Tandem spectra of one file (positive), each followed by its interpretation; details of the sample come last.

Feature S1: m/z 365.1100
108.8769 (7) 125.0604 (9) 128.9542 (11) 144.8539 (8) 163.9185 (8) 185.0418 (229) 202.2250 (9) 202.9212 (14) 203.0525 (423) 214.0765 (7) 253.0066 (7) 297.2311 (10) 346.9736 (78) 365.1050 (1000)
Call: Tentative formulas, best first: C16H21N4O2S2+ (56% of fragment height). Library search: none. It comes off at 3.8 min.

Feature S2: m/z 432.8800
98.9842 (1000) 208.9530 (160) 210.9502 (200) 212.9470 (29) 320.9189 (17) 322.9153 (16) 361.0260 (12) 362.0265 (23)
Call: Likely inorganic or metal-containing ion. Estimated probability 0.80. It comes off at 3.7 min.

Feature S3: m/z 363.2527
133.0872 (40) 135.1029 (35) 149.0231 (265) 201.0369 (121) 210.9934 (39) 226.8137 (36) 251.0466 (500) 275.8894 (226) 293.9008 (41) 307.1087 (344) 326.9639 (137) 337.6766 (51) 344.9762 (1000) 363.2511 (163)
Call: Tentative composition C22H35O4+. Much of the strong signal is not assigned to this ion. It comes off at 1.5 min.

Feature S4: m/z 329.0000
96.9952 (142)(CH5O3S+) 97.1013 (57)(C7H13+) 98.9842 (1000)(C2H4KO2+) 106.9045 (49) 133.0311 (35) 149.0628 (81)(C6H13O2S+) 174.9920 (152) 175.0783 (52) 176.9888 (83)(C6H6KN2S+) 241.8120 (237) 268.9777 (116) 269.9769 (55) 310.0408 (127) 311.0442 (42)
Call: Tentative composition C10H14KN2O4S2+. Estimated probability 0.50. It comes off at 1.6 min.
Chance of each structure for C10H14N2O4S2 [M+K]+: sultiame, NS(=O)(=O)c1ccc(N2CCCCS2(=O)=O)cc1: 42%; not listed: 58%

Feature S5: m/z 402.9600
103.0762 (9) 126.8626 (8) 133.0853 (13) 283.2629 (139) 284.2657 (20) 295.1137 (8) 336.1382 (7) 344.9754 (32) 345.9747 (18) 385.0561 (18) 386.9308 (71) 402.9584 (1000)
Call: Likely inorganic or metal-containing ion. This scan alone may not settle the call. Estimated probability 0.65. It comes off at 4.2 min.

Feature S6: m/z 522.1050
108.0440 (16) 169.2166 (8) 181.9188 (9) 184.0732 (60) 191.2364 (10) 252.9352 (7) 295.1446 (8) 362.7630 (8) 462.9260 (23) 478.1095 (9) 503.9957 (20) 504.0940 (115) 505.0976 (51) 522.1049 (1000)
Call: Losses from the precursor: H2O to 504.0940. Tentative formulas, best first: C26H20NO11+ (48% of fragment height). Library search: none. It comes off at 1.4 min.

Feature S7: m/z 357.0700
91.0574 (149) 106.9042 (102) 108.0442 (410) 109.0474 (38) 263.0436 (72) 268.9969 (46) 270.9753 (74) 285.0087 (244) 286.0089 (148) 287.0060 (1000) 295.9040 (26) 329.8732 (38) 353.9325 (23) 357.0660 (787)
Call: Tentative formulas, best first: C18H14FN2O3S+ (60% of fragment height). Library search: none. It comes off at 2.0 min.

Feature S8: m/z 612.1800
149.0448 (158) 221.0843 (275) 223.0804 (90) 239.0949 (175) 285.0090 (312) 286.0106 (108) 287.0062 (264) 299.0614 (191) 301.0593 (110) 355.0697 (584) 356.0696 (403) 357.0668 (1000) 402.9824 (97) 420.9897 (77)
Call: Likely siloxane background ion. This scan alone may not settle the call. Estimated probability 0.76. It comes off at 4.0 min.

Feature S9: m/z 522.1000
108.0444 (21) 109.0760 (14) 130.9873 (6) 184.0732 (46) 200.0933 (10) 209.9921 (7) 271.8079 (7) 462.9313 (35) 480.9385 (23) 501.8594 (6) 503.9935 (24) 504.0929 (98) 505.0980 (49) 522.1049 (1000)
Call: By mass alone: 109.0760 C6H9N2+, 108.0444 C6H6NO+. No formula scored well. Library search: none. It comes off at 2.5 min.

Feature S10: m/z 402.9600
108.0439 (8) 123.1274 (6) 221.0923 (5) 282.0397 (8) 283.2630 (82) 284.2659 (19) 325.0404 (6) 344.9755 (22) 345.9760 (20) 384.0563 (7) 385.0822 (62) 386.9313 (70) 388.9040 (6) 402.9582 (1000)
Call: Likely inorganic or metal-containing ion. This scan alone may not settle the call. Estimated probability 0.59. It comes off at 3.1 min.

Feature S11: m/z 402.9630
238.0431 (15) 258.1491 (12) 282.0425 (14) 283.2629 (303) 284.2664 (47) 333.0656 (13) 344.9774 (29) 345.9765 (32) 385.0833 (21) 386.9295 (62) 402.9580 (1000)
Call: Likely inorganic or metal-containing ion. This scan alone may not settle the call. Estimated probability 0.78. It comes off at 1.0 min.

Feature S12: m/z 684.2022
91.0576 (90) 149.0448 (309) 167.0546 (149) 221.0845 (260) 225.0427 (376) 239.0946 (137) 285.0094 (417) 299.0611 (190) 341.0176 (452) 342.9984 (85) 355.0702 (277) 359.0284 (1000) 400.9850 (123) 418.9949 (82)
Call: Likely siloxane background ion. Estimated probability 0.95. It comes off at 2.6 min.

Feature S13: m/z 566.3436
104.1070 (21) 116.9574 (17) 150.1547 (21) 161.8401 (19) 184.0731 (1000)(C5H15NO4P+) 188.8871 (16) 202.9876 (19) 209.8437 (19) 332.8341 (18) 404.6606 (21) 444.7063 (18) 456.5232 (15)
Call: Tentative composition C27H53NO9P+. Estimated probability 0.70. It comes off at 1.0 min.

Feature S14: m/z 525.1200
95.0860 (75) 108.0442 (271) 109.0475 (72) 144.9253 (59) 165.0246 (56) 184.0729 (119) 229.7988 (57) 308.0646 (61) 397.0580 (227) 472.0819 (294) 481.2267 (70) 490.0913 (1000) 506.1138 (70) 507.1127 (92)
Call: By mass alone: 95.0860 C7H11+. Tentative formulas, best first: C25H19F2N4O7+ (75% of fragment height); C22H20F3N4O8+ (75% of fragment height). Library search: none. It comes off at 3.0 min.

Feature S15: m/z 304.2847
118.0863 (8)(C5H12NO2+) 122.0810 (80)(C4H12NO3+) 164.9201 (8) 175.0043 (6) 215.1277 (23) 220.0419 (6) 232.0393 (13) 256.2630 (105)(C16H34NO+ loss of CH4O2) 286.2747 (13)(C17H36NO2+ loss of H2O) 304.2841 (1000)(precursor)
Call: Tentatively N,N-bis(2-hydroxyethyl)tridecan-1-amine oxide, CCCCCCCCCCCCC[N+]([O-])(CCO)CCO or a related isomer (C17H37NO3, [M+H]+). Likely class: Organonitrogen compounds. Estimated probability 0.66. It comes off at 1.4 min.
Chance of each structure for C17H37NO3 [M+H]+: N,N-bis(2-hydroxyethyl)tridecan-1-amine oxide, CCCCCCCCCCCCC[N+]([O-])(CCO)CCO: 66%; CC(C)CCCCCCCCCC[N+]([O-])(CCO)CCO (in silico): 3%; not listed: 31%

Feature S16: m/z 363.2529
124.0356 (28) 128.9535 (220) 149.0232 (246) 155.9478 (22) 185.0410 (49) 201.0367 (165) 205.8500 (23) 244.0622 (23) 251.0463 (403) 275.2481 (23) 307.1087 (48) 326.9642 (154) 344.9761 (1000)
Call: Tentative composition C22H35O4+. Much of the strong signal is not assigned to this ion. It comes off at 3.8 min.

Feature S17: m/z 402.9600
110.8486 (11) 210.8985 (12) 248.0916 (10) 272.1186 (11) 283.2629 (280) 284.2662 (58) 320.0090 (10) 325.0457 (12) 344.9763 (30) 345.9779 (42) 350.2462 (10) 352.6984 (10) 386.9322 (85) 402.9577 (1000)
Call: Likely inorganic or metal-containing ion. This scan alone may not settle the call. Estimated probability 0.64. It comes off at 2.0 min.

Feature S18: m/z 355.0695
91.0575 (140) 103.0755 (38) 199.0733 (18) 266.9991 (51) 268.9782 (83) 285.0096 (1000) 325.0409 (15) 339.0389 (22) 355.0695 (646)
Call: Likely siloxane background ion. Estimated probability 0.95. It comes off at 1.2 min.

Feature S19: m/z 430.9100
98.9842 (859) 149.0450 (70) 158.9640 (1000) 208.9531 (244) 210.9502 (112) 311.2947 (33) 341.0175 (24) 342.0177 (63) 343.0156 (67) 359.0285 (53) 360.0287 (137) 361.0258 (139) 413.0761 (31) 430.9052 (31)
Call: Likely metal adduct ion. Estimated probability 0.62. It comes off at 3.7 min.

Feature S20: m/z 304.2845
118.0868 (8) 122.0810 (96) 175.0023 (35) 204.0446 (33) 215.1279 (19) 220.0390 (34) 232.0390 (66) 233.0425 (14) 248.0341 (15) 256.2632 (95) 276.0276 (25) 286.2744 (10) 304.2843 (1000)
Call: Tentatively N,N-bis(2-hydroxyethyl)tridecan-1-amine oxide, CCCCCCCCCCCCC[N+]([O-])(CCO)CCO or a related isomer (C17H37NO3, [M+H]+). It comes off at 2.6 min.

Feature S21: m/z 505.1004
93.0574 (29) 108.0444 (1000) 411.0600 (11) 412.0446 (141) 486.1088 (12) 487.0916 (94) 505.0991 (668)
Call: By mass alone: 108.0444 C6H6NO+. Tentative formulas, best first: C27H18N2NaO7+ (95% of fragment height). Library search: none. It comes off at 2.8 min.

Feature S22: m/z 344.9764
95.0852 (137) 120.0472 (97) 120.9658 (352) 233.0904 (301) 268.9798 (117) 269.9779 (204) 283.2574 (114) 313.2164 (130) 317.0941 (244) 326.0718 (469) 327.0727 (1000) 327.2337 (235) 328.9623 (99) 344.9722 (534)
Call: By mass alone: 95.0852 C7H11+. No formula scored well. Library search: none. It comes off at 1.4 min.

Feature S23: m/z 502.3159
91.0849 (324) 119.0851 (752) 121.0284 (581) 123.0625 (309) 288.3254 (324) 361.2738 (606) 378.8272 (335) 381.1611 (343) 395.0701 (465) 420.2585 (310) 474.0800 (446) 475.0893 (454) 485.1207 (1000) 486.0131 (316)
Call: Tentative composition C29H44NO6+. This scan alone may not settle the call. It comes off at 2.8 min.

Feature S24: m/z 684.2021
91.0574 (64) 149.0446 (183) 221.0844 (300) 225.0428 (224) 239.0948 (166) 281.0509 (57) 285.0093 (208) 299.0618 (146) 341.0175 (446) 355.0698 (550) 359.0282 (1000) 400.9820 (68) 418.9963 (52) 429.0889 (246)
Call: Likely siloxane background ion. Estimated probability 0.95. It comes off at 3.6 min.

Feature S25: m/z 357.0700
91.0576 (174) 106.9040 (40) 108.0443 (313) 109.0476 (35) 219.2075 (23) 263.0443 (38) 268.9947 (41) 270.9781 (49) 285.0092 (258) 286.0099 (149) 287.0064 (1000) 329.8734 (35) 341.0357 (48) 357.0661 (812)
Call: Tentative formulas, best first: C18H14FN2O3S+ (58% of fragment height). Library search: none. It comes off at 0.9 min.

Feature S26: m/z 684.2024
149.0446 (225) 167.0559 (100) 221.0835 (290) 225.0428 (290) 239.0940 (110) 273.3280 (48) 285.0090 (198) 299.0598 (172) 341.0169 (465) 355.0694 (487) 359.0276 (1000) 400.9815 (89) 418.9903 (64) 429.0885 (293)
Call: Likely siloxane background ion. Estimated probability 0.95. It comes off at 1.5 min.

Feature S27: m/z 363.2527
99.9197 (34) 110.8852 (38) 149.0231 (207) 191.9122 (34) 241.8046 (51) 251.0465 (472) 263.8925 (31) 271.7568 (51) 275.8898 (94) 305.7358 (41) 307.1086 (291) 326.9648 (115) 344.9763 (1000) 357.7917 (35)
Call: Tentative composition C22H35O4+. Much of the strong signal is not assigned to this ion. It comes off at 2.6 min.

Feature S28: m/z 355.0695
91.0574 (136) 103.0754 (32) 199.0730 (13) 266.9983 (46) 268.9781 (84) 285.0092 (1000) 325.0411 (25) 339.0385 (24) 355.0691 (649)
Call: Likely siloxane background ion. Estimated probability 0.95. It comes off at 2.3 min.

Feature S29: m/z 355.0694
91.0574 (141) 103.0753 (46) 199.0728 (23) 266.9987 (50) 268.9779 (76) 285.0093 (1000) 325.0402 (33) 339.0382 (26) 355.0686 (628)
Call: Likely siloxane background ion. Estimated probability 0.95. It comes off at 3.3 min.

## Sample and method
Organism or sample type: Homo sapiens
Instrument: LTQ Orbitrap Velos
Preparation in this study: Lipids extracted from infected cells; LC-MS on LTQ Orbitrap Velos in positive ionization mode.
Sample: time: 48 h post-infection; strain: 2B4; material: cells; dose: MOI 5; method: lipidomics, positive ionization, LTQ Orbitrap Velos; treatment: icSARS-CoV infection
Title: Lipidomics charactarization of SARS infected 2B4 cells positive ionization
